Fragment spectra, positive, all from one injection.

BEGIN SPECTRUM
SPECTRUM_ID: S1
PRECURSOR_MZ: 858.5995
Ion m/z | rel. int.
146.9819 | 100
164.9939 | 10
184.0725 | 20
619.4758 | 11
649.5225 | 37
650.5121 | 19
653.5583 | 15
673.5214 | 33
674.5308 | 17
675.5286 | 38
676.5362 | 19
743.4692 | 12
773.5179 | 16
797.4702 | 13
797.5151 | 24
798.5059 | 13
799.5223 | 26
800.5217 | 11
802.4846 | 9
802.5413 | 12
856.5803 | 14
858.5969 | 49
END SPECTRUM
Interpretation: A weak lead: PC 40:5, C48H86NO8P, [M+Na]+. A better scan would help confirm this. Observed at 9.5 min.
Annotated peaks: m/z 858.5969 C48H86NNaO8P+ precursor | m/z 802.5413 C45H80NaO8P+• | m/z 800.5217 C44H76NNaO8P+ (loss of C4H10) | m/z 799.5223 C45H77NaO8P+ (loss of C3H9N) | m/z 676.5362 C39H76NNaO4P+ | m/z 673.5214 C45H69O4+ | m/z 146.9819 C2H5NaO4P+

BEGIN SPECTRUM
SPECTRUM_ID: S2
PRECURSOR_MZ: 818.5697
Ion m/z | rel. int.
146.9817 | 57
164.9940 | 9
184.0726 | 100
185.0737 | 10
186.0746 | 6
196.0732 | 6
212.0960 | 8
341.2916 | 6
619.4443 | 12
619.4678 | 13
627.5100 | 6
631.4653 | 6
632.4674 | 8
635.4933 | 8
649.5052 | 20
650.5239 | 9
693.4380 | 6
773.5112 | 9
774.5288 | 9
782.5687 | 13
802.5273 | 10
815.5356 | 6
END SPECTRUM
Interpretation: Tentative composition C47H81NO8P+. Observed at 9.7 min.
Annotated peaks: m/z 773.5112 C45H74O8P+ (loss of C2H7N) | m/z 632.4674 C34H67NO7P+ | m/z 631.4653 C35H68O7P+ | m/z 619.4443 C37H64O5P+ | m/z 196.0732 C6H15NO4P+ | m/z 164.9940 C4H6O5P+

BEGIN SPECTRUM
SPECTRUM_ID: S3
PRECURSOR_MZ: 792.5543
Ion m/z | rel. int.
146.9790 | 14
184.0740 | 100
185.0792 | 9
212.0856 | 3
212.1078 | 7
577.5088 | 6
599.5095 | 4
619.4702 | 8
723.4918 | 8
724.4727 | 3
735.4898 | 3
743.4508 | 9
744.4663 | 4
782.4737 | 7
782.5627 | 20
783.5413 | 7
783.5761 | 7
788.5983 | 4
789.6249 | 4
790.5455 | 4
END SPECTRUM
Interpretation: Tentative composition C45H79NO8P+. Observed at 9.9 min.
Annotated peaks: m/z 723.4918 C41H72O8P+ (loss of C4H7N) | m/z 619.4702 C34H68O7P+ | m/z 212.1078 C14H14NO+

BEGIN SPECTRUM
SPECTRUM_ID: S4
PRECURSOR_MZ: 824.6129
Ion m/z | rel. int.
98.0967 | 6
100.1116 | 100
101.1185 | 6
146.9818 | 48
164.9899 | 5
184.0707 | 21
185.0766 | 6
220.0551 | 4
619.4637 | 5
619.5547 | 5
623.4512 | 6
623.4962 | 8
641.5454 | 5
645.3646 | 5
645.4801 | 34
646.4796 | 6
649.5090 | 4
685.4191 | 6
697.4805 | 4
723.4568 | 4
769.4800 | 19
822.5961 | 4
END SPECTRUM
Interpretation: Tentative composition C47H87NO8P+. Observed at 9.9 min.
Annotated peaks: m/z 697.4805 C39H70O8P+ | m/z 646.4796 C35H69NO7P+ | m/z 645.4801 C36H70O7P+ | m/z 623.4962 C34H72O7P+ | m/z 100.1116 C6H14N+ | m/z 98.0967 C6H12N+

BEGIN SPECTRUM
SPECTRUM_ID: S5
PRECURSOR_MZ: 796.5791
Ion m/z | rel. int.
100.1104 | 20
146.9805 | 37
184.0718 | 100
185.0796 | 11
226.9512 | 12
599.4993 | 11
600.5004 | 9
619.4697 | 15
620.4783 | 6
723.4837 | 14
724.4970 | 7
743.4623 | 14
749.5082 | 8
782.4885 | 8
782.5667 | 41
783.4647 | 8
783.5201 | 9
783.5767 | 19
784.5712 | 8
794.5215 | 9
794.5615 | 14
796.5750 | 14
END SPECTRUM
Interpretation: Tentative composition C45H83NO8P+. Observed at 9.9 min.
Annotated peaks: m/z 796.5750 C45H83NO8P+ precursor | m/z 783.5767 C44H82NO8P+• | m/z 782.5667 C44H81NO8P+ (loss of CH2) | m/z 620.4783 C37H67NO4P+ | m/z 619.4697 C34H68O7P+ | m/z 600.5004 C38H66NO4+ | m/z 599.4993 C39H67O4+ | m/z 185.0796 C9H13O4+

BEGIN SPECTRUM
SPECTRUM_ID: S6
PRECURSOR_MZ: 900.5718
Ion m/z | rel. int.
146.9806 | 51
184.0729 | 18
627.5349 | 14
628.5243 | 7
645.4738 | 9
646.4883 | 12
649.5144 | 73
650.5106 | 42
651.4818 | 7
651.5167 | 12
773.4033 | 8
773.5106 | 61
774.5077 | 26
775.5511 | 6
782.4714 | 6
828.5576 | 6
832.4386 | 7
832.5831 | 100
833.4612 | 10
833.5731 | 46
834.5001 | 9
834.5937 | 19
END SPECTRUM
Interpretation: Tentative composition C49H84NNaO10P+. This ion alone may not settle the call. Observed at 9.9 min.
Annotated peaks: m/z 833.5731 C48H82O9P+ (loss of CH2NNaO) | m/z 782.4714 C43H70NNaO8P+ | m/z 146.9806 C2H5NaO4P+

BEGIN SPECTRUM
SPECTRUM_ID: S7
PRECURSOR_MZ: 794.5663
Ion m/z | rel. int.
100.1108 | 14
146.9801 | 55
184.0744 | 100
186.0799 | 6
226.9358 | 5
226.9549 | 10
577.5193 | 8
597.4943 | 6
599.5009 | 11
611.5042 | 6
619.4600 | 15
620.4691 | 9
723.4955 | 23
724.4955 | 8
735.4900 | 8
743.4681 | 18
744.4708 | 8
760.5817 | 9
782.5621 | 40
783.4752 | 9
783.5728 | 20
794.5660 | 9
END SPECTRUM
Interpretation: Tentative composition C45H81NO8P+. Observed at 10.0 min.

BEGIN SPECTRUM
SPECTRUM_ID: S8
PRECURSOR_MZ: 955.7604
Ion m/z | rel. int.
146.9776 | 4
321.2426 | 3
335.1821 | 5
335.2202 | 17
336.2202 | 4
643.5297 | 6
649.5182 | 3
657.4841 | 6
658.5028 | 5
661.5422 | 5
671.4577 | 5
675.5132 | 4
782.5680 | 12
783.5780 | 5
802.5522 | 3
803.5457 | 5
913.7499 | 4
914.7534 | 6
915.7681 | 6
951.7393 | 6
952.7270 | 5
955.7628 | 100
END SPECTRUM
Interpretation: Tentative composition C57H104NaO9+. Observed at 10.0 min.
Annotated peaks: m/z 955.7628 C57H104NaO9+ precursor | m/z 915.7681 C57H103O8+ (loss of HNaO) | m/z 783.5780 C46H80NaO8+ | m/z 675.5132 C39H72NaO7+ | m/z 661.5422 C41H73O6+ | m/z 649.5182 C41H70NaO4+ | m/z 335.1821 C17H28NaO5+ | m/z 321.2426 C20H33O3+

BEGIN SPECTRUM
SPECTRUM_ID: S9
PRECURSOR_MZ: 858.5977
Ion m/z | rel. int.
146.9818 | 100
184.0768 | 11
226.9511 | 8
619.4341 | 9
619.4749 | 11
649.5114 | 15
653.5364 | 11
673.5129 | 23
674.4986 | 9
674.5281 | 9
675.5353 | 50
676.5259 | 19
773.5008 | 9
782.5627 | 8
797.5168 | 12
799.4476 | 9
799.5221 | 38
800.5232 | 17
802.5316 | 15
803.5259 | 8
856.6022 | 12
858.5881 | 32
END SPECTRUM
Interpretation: Tentative composition C48H86NNaO8P+. Likely class: Glycerophospholipids. Observed at 10.1 min.
Annotated peaks: m/z 858.5881 C48H86NNaO8P+ precursor | m/z 802.5316 C44H78NNaO8P+ (loss of C4H8) | m/z 799.5221 C45H77NaO8P+ (loss of C3H9N) | m/z 146.9818 C2H5NaO4P+

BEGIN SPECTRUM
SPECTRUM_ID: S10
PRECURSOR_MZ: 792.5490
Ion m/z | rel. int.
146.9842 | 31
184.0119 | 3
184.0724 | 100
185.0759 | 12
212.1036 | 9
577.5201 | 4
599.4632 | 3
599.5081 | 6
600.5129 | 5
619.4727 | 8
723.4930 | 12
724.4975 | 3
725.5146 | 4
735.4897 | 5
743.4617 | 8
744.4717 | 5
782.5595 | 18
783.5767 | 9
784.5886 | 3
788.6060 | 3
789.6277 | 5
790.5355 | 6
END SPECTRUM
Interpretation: Tentative composition C45H79NO8P+. Observed at 10.1 min.
Annotated peaks: m/z 735.4897 C42H72O8P+ (loss of C3H7N) | m/z 723.4930 C41H72O8P+ (loss of C4H7N) | m/z 212.1036 C7H19NO4P+ | m/z 146.9842 C4H4O4P+

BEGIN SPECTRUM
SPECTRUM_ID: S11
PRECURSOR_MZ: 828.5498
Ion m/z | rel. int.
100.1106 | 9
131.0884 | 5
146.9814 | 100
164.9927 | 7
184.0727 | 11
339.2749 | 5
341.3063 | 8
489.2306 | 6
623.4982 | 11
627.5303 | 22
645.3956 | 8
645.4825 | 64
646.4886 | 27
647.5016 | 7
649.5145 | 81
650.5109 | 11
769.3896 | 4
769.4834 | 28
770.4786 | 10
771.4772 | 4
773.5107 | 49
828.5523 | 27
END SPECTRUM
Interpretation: Tentative composition C46H80NNaO8P+. Observed at 10.2 min.
Annotated peaks: m/z 828.5523 C46H80NNaO8P+ precursor | m/z 341.3063 C21H41O3+ | m/z 164.9927 C2H7NaO5P+ | m/z 146.9814 C2H5NaO4P+

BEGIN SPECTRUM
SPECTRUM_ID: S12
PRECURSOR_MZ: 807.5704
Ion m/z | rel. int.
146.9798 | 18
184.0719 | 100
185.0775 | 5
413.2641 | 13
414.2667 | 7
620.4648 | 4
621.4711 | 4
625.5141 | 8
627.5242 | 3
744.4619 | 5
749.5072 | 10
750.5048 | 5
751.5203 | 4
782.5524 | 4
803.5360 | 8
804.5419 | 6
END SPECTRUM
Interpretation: Likely the lipid PC 38:6 (C46H80NO8P, [M+H]+). The selected precursor is its M+1 isotope peak. Observed at 10.2 min.

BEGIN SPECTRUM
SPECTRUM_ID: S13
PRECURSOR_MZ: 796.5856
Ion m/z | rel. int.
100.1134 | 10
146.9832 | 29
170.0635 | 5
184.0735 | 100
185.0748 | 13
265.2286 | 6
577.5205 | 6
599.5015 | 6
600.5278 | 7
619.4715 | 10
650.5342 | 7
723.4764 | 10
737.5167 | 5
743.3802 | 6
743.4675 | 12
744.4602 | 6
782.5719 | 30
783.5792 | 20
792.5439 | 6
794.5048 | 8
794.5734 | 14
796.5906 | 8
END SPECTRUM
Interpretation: Tentative composition C45H83NO8P+. Observed at 10.4 min.
Annotated peaks: m/z 796.5906 C45H83NO8P+ precursor | m/z 783.5792 C44H82NO8P+• | m/z 782.5719 C44H81NO8P+ (loss of CH2) | m/z 599.5015 C39H67O4+ | m/z 146.9832 C4H4O4P+

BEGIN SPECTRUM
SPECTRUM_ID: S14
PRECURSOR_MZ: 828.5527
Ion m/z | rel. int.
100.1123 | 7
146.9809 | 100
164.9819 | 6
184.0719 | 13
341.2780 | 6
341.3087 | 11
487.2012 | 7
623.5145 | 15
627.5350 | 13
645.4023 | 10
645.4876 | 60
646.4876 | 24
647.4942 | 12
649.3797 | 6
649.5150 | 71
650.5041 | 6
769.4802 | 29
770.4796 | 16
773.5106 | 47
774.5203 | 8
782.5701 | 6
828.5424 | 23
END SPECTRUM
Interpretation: Tentative composition C46H80NNaO8P+. Observed at 10.7 min.
Annotated peaks: m/z 828.5424 C46H80NNaO8P+ precursor | m/z 770.4796 C43H72NaO8P+• | m/z 769.4802 C43H71NaO8P+ (loss of C3H9N) | m/z 649.3797 C34H59NaO8P+ | m/z 341.3087 C24H39N+• | m/z 146.9809 C2H5NaO4P+ | m/z 100.1123 C6H14N+

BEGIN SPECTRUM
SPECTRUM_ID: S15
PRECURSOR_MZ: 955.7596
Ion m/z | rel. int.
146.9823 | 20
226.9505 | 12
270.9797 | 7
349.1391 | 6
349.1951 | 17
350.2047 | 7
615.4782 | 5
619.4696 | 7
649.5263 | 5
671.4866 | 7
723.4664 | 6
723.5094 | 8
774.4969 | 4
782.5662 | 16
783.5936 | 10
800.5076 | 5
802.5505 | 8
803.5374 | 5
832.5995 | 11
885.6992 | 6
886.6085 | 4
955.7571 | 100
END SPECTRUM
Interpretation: Tentative composition C57H104NaO9+. A better scan would help confirm this. Observed at 11.1 min.

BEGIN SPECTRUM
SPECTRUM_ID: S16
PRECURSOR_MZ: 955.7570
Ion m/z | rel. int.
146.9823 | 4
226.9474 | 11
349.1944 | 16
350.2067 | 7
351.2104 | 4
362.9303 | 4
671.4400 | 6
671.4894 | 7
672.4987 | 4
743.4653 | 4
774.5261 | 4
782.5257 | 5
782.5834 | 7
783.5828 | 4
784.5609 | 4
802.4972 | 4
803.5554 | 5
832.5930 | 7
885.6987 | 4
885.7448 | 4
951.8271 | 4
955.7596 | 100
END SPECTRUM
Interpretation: Tentative composition C57H104NaO9+. A better scan would help confirm this. Observed at 11.1 min.

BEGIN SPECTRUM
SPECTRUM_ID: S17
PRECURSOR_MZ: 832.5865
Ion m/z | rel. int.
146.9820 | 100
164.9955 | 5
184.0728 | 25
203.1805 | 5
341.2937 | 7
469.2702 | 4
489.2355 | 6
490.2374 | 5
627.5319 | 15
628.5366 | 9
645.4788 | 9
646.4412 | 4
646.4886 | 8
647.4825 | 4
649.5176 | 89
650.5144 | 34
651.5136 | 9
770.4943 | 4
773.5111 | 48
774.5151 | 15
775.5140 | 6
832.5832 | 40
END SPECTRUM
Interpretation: Tentative composition C46H84NNaO8P+. Likely class: Glycerophospholipids. Observed at 11.2 min.
Annotated peaks: m/z 832.5832 C46H84NNaO8P+ precursor | m/z 773.5111 C43H75NaO8P+ (loss of C3H9N) | m/z 628.5366 C35H76NNaO4P+ | m/z 489.2355 C25H39NaO6P+ | m/z 203.1805 C15H23+ | m/z 146.9820 C2H5NaO4P+

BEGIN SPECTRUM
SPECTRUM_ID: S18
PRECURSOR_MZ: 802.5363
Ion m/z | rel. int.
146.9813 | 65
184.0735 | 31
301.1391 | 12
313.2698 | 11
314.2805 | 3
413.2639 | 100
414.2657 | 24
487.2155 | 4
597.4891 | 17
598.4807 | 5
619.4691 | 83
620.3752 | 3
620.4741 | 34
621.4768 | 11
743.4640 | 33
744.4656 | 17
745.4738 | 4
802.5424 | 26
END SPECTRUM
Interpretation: Likely the lipid PC 36:5 (C44H78NO8P, [M+Na]+). Observed at 11.3 min.
Annotated peaks: m/z 802.5424 C44H78NNaO8P+ precursor | m/z 744.4656 C41H70NaO8P+• | m/z 743.4640 C41H69NaO8P+ (loss of C3H9N) | m/z 597.4891 C39H65O4+ | m/z 146.9813 C2H5NaO4P+

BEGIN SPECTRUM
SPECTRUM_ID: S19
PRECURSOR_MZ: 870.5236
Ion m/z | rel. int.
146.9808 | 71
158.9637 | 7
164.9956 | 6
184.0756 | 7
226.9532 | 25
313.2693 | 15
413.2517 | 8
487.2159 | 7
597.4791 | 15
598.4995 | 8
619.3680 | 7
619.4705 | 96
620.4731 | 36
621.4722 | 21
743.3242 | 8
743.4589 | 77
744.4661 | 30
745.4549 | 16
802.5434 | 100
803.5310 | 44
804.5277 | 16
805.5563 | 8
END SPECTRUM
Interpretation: Tentative composition C47H78NNaO10P+. This ion alone may not settle the call. Observed at 11.3 min.

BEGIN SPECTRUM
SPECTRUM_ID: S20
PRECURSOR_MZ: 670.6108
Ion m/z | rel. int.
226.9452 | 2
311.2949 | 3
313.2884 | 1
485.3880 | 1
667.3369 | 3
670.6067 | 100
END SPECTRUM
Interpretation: Likely inorganic or metal-containing ion. A better scan would help confirm this. Observed at 11.4 min.

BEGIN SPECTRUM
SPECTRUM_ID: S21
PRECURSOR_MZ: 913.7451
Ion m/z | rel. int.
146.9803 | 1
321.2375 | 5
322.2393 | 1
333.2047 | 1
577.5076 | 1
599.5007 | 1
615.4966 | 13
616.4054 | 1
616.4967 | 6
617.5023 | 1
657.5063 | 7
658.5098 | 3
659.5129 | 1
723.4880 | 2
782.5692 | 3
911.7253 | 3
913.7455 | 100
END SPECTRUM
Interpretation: Tentative composition C55H102NaO8+. Observed at 11.5 min.
Annotated peaks: m/z 913.7455 C55H102NaO8+ precursor | m/z 657.5063 C39H70NaO6+ | m/z 321.2375 C18H34NaO3+

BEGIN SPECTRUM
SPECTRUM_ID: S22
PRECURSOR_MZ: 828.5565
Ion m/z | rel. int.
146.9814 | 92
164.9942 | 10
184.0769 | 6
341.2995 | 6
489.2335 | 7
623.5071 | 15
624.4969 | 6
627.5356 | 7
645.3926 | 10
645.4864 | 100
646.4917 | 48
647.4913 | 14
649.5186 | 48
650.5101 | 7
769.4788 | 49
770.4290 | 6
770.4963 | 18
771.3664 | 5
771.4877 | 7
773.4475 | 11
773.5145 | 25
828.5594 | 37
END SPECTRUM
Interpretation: Tentative composition C46H80NNaO8P+. Observed at 11.5 min.
Annotated peaks: m/z 828.5594 C46H80NNaO8P+ precursor | m/z 773.5145 C45H74O8P+ (loss of CH6NNa) | m/z 771.4877 C43H73NaO8P+ (loss of C3H7N) | m/z 769.4788 C43H71NaO8P+ (loss of C3H9N) | m/z 146.9814 C2H5NaO4P+

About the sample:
Source given for the study: animalia
Instrument: maXis
Preparation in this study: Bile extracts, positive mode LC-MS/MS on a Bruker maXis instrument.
Method: positive mode LC-MS/MS, maXis
Material: bile
Project: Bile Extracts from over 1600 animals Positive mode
